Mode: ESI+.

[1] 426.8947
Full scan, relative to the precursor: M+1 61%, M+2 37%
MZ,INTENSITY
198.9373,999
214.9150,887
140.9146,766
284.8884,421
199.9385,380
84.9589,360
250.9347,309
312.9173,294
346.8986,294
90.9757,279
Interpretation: Reads as inorganic or metal-containing ion. Confidence 0.65. Observed at 0.8 min. Collision energy 20.

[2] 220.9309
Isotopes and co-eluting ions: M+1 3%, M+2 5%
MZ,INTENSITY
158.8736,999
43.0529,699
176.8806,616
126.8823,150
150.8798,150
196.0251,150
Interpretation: Reads as inorganic or metal-containing ion. Confidence 0.65. Observed at 0.8 min. Collision energy 20.

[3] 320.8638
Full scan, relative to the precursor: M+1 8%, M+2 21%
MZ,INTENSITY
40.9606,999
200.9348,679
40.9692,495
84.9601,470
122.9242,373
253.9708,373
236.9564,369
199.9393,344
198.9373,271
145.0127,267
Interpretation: Reads as inorganic or metal-containing ion. Confidence 0.65. Observed at 0.8 min. Collision energy 20.

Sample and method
Source: Homo sapiens
Acquired on: Bruker TIMS tof MS
Run details: extract: FASP filtrate; material: urine; factor: Metabolite peak Area; sample source: Urine; chromatography: Reversed phase; Bruker Intensity Solo 1.8 C18-2 (2.1 × 100 mm 1.8 μm 90 Å)
Project: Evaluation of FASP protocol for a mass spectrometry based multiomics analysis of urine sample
